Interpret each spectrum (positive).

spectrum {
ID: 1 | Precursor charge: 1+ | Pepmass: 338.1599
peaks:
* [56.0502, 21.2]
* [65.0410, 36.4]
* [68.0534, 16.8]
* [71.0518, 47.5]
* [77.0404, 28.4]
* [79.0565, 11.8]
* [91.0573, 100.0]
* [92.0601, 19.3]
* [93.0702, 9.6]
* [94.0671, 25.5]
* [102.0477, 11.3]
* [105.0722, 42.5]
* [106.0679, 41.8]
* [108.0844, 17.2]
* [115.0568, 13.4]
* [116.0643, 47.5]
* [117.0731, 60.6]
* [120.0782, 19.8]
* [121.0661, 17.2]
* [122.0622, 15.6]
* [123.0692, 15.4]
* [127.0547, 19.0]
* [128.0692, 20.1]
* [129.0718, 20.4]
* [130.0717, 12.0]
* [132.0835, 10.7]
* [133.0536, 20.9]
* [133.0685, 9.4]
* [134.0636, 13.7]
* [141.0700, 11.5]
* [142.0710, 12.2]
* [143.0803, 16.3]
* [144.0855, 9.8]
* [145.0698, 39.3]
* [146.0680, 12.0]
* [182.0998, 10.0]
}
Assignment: Tentative composition C17H24NO6+. This scan alone may not settle the call. Some main peaks are unassigned, so the spectrum may be mixed. Eluted at 1.0 min.

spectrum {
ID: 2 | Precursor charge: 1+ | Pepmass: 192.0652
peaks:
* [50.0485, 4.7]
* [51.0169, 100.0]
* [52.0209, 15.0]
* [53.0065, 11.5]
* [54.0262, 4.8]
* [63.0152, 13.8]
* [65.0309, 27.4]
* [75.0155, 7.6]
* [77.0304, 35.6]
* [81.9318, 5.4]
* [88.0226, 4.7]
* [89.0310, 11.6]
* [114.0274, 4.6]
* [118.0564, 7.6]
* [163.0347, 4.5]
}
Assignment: Ion formula C10H10NO3+; adduct and structure open. This scan alone may not settle the call. Some main peaks are unassigned, so the spectrum may be mixed. Eluted at 1.0 min.

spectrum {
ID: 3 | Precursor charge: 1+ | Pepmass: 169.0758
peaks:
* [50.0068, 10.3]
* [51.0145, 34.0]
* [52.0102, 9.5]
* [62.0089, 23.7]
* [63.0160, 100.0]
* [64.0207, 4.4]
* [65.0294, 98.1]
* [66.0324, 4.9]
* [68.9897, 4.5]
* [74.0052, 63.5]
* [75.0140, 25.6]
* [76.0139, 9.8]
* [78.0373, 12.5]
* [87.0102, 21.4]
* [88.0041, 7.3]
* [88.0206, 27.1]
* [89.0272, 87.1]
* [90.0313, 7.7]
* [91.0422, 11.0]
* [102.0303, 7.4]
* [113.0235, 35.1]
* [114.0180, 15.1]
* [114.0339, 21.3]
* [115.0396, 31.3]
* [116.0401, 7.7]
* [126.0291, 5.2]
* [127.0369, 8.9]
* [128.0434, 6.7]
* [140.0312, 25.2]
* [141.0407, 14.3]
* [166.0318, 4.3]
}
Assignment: Ion formula C11H9N2+; adduct and structure open. This scan alone may not settle the call. Some main peaks are unassigned, so the spectrum may be mixed. Eluted at 1.0 min.

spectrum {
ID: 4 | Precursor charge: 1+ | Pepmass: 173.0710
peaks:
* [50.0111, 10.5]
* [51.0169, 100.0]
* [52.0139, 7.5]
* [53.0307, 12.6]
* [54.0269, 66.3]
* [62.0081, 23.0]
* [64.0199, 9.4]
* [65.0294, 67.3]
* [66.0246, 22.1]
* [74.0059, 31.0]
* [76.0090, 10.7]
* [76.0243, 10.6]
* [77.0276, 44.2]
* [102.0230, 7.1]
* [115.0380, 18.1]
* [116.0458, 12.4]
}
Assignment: Ion formula C10H9N2O+; adduct and structure open. This scan alone may not settle the call. Some main peaks are unassigned, so the spectrum may be mixed. Eluted at 1.0 min.

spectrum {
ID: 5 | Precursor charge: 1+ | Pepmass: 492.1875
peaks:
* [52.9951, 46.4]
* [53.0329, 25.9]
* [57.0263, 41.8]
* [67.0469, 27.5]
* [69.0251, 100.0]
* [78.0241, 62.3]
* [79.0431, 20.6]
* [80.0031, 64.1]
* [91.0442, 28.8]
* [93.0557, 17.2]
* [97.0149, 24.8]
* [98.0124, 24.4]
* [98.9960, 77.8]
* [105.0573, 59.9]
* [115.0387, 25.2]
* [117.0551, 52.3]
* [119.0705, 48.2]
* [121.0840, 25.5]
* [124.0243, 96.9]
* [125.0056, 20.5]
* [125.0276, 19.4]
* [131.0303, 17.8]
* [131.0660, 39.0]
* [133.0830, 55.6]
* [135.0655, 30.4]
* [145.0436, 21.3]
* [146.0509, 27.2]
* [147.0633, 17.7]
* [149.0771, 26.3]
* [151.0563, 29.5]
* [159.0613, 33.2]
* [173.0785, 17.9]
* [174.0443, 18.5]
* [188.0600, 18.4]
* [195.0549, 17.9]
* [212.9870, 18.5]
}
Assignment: Fragments with one fitting formula: 121.0840 C5H13O3+, 115.0387 C5H7O3+. Eluted at 1.1 min.

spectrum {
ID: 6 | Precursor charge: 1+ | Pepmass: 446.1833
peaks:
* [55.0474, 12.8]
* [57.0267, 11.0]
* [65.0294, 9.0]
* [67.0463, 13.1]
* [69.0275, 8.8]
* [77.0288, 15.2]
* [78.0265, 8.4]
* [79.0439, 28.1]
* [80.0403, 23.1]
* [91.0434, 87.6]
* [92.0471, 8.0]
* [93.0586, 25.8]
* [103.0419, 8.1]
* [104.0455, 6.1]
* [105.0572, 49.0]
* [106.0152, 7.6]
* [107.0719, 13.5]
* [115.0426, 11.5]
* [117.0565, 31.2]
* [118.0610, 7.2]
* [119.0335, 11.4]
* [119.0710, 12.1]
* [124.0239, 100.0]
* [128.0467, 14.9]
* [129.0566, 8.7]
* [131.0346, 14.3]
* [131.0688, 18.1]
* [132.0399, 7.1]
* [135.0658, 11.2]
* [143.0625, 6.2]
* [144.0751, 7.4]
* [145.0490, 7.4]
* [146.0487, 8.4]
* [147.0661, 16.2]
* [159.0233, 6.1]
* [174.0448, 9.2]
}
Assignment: Fragments with one fitting formula: 144.0751 C5H10N3O2+. Candidate ion formulas, none certain: C20H32NO8S+ (78% of fragment height). Eluted at 1.1 min.

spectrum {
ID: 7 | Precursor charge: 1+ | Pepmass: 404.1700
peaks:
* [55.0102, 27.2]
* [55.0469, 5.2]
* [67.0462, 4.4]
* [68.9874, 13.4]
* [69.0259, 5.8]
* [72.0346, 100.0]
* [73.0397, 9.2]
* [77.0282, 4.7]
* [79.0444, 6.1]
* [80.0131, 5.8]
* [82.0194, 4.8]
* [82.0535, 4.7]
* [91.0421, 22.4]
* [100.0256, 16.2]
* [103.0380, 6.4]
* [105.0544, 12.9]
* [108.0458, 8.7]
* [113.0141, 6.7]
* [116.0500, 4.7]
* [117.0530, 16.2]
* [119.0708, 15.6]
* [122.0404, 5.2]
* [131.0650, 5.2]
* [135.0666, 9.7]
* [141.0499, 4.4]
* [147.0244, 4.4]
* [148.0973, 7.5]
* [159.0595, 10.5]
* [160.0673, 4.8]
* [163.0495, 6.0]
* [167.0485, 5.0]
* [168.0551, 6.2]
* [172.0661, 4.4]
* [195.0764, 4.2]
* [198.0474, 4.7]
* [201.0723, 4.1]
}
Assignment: Fragments with one fitting formula: 117.0530 C5H9O3+, 105.0544 C4H9O3+, 103.0380 C4H7O3+, 80.0131 C4H2NO+. Eluted at 1.2 min.

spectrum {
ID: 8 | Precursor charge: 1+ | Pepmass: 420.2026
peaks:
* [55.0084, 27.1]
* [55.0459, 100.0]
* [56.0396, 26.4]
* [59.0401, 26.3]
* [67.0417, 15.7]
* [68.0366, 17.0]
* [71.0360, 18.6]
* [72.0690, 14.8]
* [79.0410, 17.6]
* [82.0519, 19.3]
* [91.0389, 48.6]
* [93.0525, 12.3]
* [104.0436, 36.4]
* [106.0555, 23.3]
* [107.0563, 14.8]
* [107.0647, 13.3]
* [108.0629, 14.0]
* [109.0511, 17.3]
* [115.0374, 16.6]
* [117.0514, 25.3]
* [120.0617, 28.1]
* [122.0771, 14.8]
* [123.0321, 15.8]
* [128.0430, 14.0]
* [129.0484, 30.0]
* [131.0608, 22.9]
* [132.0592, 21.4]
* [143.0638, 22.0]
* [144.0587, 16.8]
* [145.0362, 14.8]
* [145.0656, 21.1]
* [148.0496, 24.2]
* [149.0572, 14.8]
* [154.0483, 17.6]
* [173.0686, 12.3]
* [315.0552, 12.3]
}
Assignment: Not annotated. Eluted at 1.3 min.

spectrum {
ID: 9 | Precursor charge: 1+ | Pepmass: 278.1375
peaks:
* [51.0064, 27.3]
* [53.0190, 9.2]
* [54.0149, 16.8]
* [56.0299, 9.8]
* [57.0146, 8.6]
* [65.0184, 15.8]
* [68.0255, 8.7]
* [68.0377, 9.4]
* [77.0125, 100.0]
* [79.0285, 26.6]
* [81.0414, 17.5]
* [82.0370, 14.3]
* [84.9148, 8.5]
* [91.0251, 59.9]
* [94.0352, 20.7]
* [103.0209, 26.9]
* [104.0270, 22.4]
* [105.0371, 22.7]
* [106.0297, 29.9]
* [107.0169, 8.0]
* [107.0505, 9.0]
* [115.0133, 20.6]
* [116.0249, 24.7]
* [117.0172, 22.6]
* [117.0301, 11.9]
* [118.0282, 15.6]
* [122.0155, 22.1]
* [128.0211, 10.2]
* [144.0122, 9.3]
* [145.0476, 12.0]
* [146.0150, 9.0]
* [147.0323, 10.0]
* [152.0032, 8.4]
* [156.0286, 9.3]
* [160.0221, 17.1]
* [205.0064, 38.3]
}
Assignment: Ion formula C15H20NO4+; adduct and structure open. This scan alone may not settle the call. Some main peaks are unassigned, so the spectrum may be mixed. Eluted at 1.3 min.

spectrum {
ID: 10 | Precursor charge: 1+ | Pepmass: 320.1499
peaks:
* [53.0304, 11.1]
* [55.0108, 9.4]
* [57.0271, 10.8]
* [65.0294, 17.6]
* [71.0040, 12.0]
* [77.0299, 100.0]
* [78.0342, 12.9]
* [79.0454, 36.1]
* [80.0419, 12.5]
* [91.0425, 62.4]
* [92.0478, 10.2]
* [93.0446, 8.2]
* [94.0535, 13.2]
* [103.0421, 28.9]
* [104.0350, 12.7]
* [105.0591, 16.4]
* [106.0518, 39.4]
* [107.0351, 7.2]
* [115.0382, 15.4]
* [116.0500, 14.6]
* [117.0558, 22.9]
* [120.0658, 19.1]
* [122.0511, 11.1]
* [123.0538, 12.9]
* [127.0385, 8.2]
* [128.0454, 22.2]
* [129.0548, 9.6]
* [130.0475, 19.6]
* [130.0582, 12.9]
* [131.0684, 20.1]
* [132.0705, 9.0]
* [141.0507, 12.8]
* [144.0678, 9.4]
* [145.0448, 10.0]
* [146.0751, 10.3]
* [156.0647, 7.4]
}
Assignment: Tentative composition C17H22NO5+. This scan alone may not settle the call. Some main peaks are unassigned, so the spectrum may be mixed. Eluted at 1.3 min.

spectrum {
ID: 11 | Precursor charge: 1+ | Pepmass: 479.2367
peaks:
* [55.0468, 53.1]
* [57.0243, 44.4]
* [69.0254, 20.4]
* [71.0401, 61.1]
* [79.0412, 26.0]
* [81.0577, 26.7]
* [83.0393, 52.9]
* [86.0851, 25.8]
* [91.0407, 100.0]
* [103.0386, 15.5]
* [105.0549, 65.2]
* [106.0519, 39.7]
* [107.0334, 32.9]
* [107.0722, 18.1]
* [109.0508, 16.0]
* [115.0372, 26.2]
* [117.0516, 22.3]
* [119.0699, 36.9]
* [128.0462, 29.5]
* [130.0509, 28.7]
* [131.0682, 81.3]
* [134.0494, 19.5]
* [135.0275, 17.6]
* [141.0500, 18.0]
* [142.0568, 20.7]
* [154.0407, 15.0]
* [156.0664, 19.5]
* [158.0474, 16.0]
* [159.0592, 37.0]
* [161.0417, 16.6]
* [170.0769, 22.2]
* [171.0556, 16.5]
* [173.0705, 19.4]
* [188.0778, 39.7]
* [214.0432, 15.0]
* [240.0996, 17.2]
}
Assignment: Fragments with one fitting formula: 119.0699 C5H11O3+, 103.0386 C4H7O3+. Eluted at 1.4 min.

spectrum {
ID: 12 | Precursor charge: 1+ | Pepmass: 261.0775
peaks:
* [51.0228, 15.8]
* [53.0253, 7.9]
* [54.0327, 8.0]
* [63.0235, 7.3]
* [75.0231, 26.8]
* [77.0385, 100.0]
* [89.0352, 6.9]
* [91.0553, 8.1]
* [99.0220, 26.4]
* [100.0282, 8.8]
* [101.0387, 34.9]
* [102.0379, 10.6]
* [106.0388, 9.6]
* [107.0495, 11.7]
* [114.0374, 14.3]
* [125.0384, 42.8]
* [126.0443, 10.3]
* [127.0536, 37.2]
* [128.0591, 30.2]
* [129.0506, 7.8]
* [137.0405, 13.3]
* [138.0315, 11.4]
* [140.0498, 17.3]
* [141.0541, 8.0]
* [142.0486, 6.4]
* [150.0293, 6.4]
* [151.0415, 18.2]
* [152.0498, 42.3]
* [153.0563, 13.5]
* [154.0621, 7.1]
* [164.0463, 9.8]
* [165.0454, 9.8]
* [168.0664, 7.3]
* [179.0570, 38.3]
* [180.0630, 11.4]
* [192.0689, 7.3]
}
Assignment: Fragments with one fitting formula: 101.0387 C8H5+, 77.0385 C6H5+, 63.0235 C5H3+, 54.0327 C3H4N+. Eluted at 1.5 min.

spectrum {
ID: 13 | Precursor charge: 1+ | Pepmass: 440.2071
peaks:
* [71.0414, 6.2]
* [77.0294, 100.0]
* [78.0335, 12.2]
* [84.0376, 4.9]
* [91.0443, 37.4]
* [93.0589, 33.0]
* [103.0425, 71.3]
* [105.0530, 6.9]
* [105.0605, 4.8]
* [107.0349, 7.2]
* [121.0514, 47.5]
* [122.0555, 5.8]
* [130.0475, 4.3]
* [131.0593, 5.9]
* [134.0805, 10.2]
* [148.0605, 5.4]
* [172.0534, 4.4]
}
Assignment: Fragments with one fitting formula: 134.0805 C5H12NO3+, 105.0530 C4H9O3+. Eluted at 1.5 min.

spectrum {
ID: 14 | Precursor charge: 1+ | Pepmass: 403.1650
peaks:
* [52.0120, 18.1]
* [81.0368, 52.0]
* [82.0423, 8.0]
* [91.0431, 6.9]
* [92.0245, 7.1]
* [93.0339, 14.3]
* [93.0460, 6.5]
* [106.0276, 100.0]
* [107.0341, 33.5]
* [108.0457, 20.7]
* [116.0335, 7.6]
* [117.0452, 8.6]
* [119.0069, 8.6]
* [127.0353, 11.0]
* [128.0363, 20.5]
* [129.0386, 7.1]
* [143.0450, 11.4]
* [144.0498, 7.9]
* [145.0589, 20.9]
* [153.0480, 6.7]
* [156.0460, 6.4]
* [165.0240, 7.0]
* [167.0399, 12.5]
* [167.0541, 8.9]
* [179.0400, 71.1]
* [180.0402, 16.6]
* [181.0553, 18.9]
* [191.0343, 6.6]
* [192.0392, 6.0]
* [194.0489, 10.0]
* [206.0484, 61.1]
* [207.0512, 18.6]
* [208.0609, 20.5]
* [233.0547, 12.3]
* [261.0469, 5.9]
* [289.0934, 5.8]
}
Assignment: Fragments with one fitting formula: 145.0589 C5H9N2O3+, 116.0335 C4H6NO3+. Eluted at 1.5 min.

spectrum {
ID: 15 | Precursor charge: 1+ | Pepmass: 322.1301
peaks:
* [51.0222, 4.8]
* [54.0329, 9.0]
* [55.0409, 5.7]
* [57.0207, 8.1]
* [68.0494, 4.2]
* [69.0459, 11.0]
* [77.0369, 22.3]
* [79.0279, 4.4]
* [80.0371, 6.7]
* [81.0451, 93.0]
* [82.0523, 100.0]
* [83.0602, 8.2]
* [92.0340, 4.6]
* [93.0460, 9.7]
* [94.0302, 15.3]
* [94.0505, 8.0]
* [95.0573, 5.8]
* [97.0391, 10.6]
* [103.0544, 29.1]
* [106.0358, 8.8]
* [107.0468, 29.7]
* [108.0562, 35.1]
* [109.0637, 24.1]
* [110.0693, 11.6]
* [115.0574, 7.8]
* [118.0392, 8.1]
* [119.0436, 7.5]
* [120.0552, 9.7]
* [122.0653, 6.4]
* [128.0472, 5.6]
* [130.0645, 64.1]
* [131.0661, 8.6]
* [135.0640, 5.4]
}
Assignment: Fragments with one fitting formula: 103.0544 C8H7+, 81.0451 C4H5N2+, 69.0459 C3H5N2+, 54.0329 C3H4N+. Candidate ion formulas, none certain: C16H21ClN3O2+ (94% of fragment height). Eluted at 1.6 min.

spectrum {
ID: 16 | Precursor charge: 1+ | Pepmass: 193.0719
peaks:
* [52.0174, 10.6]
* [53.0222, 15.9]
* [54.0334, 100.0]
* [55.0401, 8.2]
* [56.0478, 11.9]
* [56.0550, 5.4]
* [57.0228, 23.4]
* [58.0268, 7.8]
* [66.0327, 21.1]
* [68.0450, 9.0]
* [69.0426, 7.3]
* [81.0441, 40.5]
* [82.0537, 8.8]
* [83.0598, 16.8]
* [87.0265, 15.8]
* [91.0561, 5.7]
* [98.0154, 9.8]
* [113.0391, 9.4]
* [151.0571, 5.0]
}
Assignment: Fragments with one fitting formula: 56.0478 C3H6N+, 54.0334 C3H4N+, 52.0174 C3H2N+. Candidate ion formulas, none certain: C8H9N4O2+ (59% of fragment height). Eluted at 1.6 min.

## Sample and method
Organism: Antarctic bacteria
MS platform: Agilent QTOF
Study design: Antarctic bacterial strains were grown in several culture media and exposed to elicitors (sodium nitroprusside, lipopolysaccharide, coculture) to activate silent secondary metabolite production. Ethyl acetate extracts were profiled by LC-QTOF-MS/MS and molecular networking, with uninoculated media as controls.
Sample: medium: ISP2
Dataset: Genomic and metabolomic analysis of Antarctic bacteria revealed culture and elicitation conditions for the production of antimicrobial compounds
